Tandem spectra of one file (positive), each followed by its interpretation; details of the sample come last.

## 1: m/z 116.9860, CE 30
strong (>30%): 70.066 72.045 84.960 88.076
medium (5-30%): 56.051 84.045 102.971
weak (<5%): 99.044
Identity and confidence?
Precursor loses CH4O to 84.960. No formula scored well. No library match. Elutes at 7.8 min.

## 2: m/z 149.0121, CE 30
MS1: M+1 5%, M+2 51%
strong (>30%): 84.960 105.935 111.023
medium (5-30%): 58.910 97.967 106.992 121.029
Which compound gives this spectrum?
Reads as inorganic or metal-containing ion. A better scan would help confirm this. (p = 0.78). Elutes at 7.8 min.

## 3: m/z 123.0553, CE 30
strong (>30%): 123.056 [precursor]
medium (5-30%): 80.050 [C5H6N+ (loss of HNCO)]
weak (<5%): 59.957 67.055 [C5H7+ (loss of CN2O)] 79.055 81.071 90.904 95.049 96.045 [C5H6NO+ (loss of HCN)]
Best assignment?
[M+H]+ of C6H6N2O; probably Nicotinamide, NC(=O)c1cccnc1 or a near isomer. (p = 0.72). Elutes at 7.8 min.
Structure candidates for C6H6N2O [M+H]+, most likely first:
  0.44 Nicotinamide, NC(=O)c1cccnc1
  0.05 Isonicotinamide, NC(=O)c1ccncc1
  0.51 something else

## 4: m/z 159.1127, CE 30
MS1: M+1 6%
strong (>30%): 72.045 [C3H6NO+ (loss of C4H9NO)] 114.055 [C5H8NO2+ (loss of C2H7N)]
medium (5-30%): 159.114 [precursor]
Best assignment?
[M+H]+ of C7H14N2O2; best candidate, uncertain: N,N-dimethylmorpholine-4-carboxamide, CN(C)C(=O)N1CCOCC1. Class: Oxazinanes. (p = 0.63). Elutes at 7.9 min.
Structure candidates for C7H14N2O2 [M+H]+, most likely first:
  0.63 N,N-dimethylmorpholine-4-carboxamide, CN(C)C(=O)N1CCOCC1
  0.37 something else

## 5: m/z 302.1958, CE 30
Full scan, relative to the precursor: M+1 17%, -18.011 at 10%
strong (>30%): 58.066 [C3H8N+] 140.144 [C9H18N+ (loss of C6H10O5)] 143.119 167.865 239.128 [C13H19O4+ (loss of C2H9NO)]
What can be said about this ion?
Composition C15H28NO5+; not identified further. A better scan would help confirm this. (p = 0.92). Elutes at 7.9 min.

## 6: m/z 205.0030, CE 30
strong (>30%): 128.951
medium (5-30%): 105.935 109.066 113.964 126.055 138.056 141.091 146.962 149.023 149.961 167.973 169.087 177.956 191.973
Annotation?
Reads as inorganic or metal-containing ion. (p = 0.80). Elutes at 7.9 min.

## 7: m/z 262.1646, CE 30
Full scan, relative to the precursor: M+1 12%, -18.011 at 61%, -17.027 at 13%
strong (>30%): 57.071 [C4H9+] 72.958 84.960 97.065 [C6H9O+ (loss of C6H15NO4)] 116.053 123.082 [C8H11O+ (loss of C4H13NO4)] 148.959 169.087 [C9H13O3+ (loss of C3H11NO2)] 199.098 [C10H15O4+ (loss of C2H9NO)] 215.913
What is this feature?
Tentative composition C12H24NO5+. (p = 0.51). Elutes at 7.9 min.

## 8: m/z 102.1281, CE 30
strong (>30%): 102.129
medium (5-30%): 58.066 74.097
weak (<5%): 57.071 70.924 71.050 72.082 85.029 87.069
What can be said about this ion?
Precursor loses C2H4 to 74.097. By mass alone: 74.097 C4H12N+. No formula scored well. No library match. Elutes at 7.9 min.

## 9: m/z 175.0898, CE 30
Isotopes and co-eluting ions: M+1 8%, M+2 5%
strong (>30%): 88.022 [C3H6NS+ (loss of C4H9NO)] 130.033 [C5H8NOS+ (loss of C2H7N)]
medium (5-30%): 114.957 117.980 175.090 [precursor]
weak (<5%): 115.964
Best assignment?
C7H15N2OS+; most likely C7H14N2OS as [M+H]+. No structure assigned. (p = 0.89). Elutes at 7.9 min.
Structure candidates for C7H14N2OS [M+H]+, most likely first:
  0.37 N,N-dimethylmorpholine-4-carbothioamide, CN(C)C(=S)N1CCOCC1
  0.63 something else

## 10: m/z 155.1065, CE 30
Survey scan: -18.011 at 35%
strong (>30%): 67.055 [C5H7+ (loss of C4H8O2)] 81.071 [C6H9+ (loss of C3H6O2)] 90.904 95.086 [C7H11+ (loss of C2H4O2)] 97.065 [C6H9O+ (loss of C3H6O)] 109.101 [C8H13+ (loss of CH2O2)] 113.019 122.930 137.096 [C9H13O+ (loss of H2O)] 141.013
medium (5-30%): 71.050 [C4H7O+ (loss of C5H8O)] 79.055 [C6H7+ (loss of C3H8O2)] 111.081 [C7H11O+ (loss of C2H4O)] 127.076 [C7H11O2+ (loss of C2H4)]
Identity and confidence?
C9H15O2+; most likely C9H14O2 as [M+H]+. No structure assigned. (p = 0.72). Elutes at 7.9 min.

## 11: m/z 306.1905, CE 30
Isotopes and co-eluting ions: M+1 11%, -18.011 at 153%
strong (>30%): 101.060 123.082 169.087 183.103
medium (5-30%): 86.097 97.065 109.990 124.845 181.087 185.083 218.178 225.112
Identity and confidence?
Tentative composition C14H28NO6+. A better scan would help confirm this. Much of the strong signal is not assigned to this ion. Elutes at 7.9 min.

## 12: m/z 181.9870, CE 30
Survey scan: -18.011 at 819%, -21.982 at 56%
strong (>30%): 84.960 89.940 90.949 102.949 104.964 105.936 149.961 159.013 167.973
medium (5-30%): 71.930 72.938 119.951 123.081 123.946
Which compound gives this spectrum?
Reads as inorganic or metal-containing ion. (p = 0.80). Elutes at 7.9 min.

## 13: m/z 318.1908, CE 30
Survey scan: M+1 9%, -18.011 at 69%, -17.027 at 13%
strong (>30%): 71.934 88.076 [C4H10NO+] 97.065 [C6H9O+] 111.044 [C6H7O2+] 113.060 [C6H9O2+] 140.144 [C9H18N+ (loss of C6H10O6)] 155.071 [C8H11O3+ (loss of C7H17NO3)] 159.091 265.108
medium (5-30%): 58.066 [C3H8N+] 66.036
Which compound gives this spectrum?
Tentative composition C15H28NO6+. A better scan would help confirm this. (p = 0.78). Elutes at 7.9 min.

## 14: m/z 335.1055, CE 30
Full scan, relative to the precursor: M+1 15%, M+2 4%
strong (>30%): 335.108 [precursor]
medium (5-30%): 128.053 [C6H10NS+] 160.043 [C6H10NO2S+ (loss of C10H9NO2)] 176.071 [C10H10NO2+ (loss of C6H9NO2S)] 289.099
weak (<5%): 70.972 88.076 [C4H10NO+] 97.065 [C6H9O+] 100.040 [C4H6NO2+] 115.075 [C6H11O2+] 159.093 [C10H11N2+ (loss of C6H8O4S)] 169.087 [C9H13O3+ (loss of C7H6N2OS)] 174.059 [C7H12NO2S+ (loss of C9H7NO2)] 290.099
Which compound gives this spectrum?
[M+H]+ of C16H18N2O4S; probably Penicillin G, CC1(C)SC2C(NC(=O)Cc3ccccc3)C(=O)N2C1C(=O)O or a near isomer. (p = 0.86). Elutes at 7.9 min.
Structure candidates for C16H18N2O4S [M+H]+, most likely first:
  0.86 Penicillin G, CC1(C)SC2C(NC(=O)Cc3ccccc3)C(=O)N2C1C(=O)O
  0.06 benzylpenillic acid, CC1(C)SC2C(C(=O)O)N=C(Cc3ccccc3)N2C1C(=O)O
  0.08 something else

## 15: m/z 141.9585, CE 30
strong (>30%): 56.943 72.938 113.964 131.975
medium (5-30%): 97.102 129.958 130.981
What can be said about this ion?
Reads as inorganic or metal-containing ion. (p = 0.80). Elutes at 7.9 min.

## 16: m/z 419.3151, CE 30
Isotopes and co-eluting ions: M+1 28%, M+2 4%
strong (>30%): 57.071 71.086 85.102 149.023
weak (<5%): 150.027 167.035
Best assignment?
By mass alone: 85.102 C6H13+, 71.086 C5H11+. No formula scored well. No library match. Elutes at 8.0 min.

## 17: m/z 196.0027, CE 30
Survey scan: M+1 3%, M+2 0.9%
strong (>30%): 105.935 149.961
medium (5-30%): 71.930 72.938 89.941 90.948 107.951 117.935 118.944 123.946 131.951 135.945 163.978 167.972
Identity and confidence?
Reads as inorganic or metal-containing ion. (p = 0.80). Elutes at 8.0 min.

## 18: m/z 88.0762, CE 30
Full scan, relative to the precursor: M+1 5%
strong (>30%): 88.076 [precursor]
medium (5-30%): 70.066 [C4H8N+ (loss of H2O)]
weak (<5%): 69.071 72.999
What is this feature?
Composition C4H10NO+; not identified further. (p = 0.92). Elutes at 8.0 min.
Structure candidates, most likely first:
  0.28 Diethanolamine, OCCNCCO as [M+H-H2O]+
  0.05 1,2-dimethylaziridin-2-ol, CN1CC1(C)O as [M+H]+
  0.04 2-(1-Aziridinyl)ethanol, OCCN1CC1 as [M+H]+
  0.63 something else

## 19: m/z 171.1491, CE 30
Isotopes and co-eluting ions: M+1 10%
strong (>30%): 89.072 [C3H9N2O+ (loss of C6H10)] 171.149 [precursor]
medium (5-30%): 72.045 [C3H6NO+ (loss of C6H13N)]
weak (<5%): 83.086 [C6H11+ (loss of C3H8N2O)]
Annotation?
[M+H]+ of C9H18N2O; best candidate, uncertain: 3-Cyclohexyl-1,1-dimethylurea, CN(C)C(=O)NC1CCCCC1. (p = 0.66). Elutes at 8.0 min.
Structure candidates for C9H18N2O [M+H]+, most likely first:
  0.66 3-Cyclohexyl-1,1-dimethylurea, CN(C)C(=O)NC1CCCCC1
  0.34 something else

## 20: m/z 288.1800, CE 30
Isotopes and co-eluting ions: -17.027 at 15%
strong (>30%): 119.086 [C9H11+ (loss of C5H15NO5)] 135.080 [C9H11O+ (loss of C5H15NO4)]
medium (5-30%): 95.049 [C6H7O+ (loss of C8H19NO4)] 107.050 [C7H7O+ (loss of C7H19NO4)] 113.060 [C6H9O2+ (loss of C8H17NO3)] 125.059 [C7H9O2+ (loss of C7H17NO3)] 165.093 167.070 169.122 [C10H17O2+ (loss of C4H9NO3)] 177.068
weak (<5%): 88.076 111.044 [C6H7O2+ (loss of C8H19NO3)] 120.089 249.730
What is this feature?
C14H26NO5+; most likely C14H22O5 as [M+NH4]+. No structure assigned. (p = 0.73). Elutes at 8.0 min.

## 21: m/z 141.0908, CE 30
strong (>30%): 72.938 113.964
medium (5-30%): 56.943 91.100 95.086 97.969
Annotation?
Tentative composition C8H13O2+. Much of the strong signal is not assigned to this ion. Elutes at 8.0 min.

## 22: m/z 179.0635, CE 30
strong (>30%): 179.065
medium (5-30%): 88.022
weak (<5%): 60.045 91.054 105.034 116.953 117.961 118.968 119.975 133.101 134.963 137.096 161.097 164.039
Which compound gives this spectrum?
Reads as inorganic or metal-containing ion. A better scan would help confirm this. (p = 0.78). Elutes at 8.0 min.

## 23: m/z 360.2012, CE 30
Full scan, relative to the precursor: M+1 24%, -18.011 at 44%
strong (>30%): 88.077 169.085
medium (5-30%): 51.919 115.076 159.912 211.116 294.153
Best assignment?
Tentative composition C17H30NO7+. A better scan would help confirm this. Elutes at 8.0 min.

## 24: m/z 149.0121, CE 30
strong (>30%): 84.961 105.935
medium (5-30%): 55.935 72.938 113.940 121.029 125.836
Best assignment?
Reads as inorganic or metal-containing ion. (p = 0.80). Elutes at 8.0 min.

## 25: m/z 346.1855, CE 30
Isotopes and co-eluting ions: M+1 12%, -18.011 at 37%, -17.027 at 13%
strong (>30%): 70.066 88.076 98.984 113.060 [C6H9O2+] 165.091 [C10H13O2+ (loss of C6H15NO5)] 167.107 [C10H15O2+ (loss of C6H13NO5)] 185.083 247.134 [C15H19O3+ (loss of CH9NO4)] 265.145 [C15H21O4+ (loss of CH7NO3)] 294.340
What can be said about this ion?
Composition C16H28NO7+; not identified further. A better scan would help confirm this. (p = 0.92). Elutes at 8.0 min.

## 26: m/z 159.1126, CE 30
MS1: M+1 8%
strong (>30%): 72.045 [C3H6NO+ (loss of C4H9NO)] 114.055 [C5H8NO2+ (loss of C2H7N)]
medium (5-30%): 159.114 [precursor]
Identity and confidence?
[M+H]+ of C7H14N2O2; best candidate, uncertain: N,N-dimethylmorpholine-4-carboxamide, CN(C)C(=O)N1CCOCC1. (p = 0.55). Elutes at 8.0 min.
Structure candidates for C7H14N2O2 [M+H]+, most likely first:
  0.55 N,N-dimethylmorpholine-4-carboxamide, CN(C)C(=O)N1CCOCC1
  0.45 something else

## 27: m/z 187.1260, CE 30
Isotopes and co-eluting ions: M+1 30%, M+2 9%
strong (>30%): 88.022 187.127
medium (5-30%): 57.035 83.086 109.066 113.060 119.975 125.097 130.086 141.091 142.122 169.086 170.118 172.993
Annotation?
By mass alone: 83.086 C6H11+. No formula scored well. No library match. Elutes at 8.0 min.

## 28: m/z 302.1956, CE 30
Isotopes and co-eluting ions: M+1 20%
strong (>30%): 58.066 [C3H8N+] 86.097 [C5H12N+] 88.076 [C4H10NO+] 97.065 [C6H9O+] 109.066 [C7H9O+ (loss of C8H19NO4)] 123.080 [C8H11O+ (loss of C7H17NO4)] 137.096 [C9H13O+ (loss of C6H15NO4)] 143.119 165.091 [C10H13O2+ (loss of C5H15NO3)] 207.101 210.148 221.117 [C13H17O3+ (loss of C2H11NO2)] 239.128 [C13H19O4+ (loss of C2H9NO)] 267.122
Identity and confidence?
Tentative composition C15H28NO5+. (p = 0.79). Elutes at 8.0 min.
Structure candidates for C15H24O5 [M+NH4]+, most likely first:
  0.13 CCOC(=O)CC(C)C1(C(=O)OCC)CCCCC1=O
  0.04 diethyl 2-(2-acetylcyclohexyl)propanedioate, CCOC(=O)C(C(=O)OCC)C1CCCCC1C(C)=O
  0.83 something else

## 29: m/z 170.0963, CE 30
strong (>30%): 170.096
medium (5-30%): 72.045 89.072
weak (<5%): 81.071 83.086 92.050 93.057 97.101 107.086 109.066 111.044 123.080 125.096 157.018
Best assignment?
Composition C12H12N+; not identified further. Elutes at 8.0 min.

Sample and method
Species: Homo sapiens
Mass spectrometer: Agilent 6545 QTOF
Sample metadata: strain: MDA-MB-231; extract: 80% methanol; genotype: KDM2B knockdown (shKDM2B); material: breast cancer cells; chromatography: Reversed phase; Agilent InfityLab Poroshell 120 SB-C18 (100 x 2.1mm, 2.7um)
Study: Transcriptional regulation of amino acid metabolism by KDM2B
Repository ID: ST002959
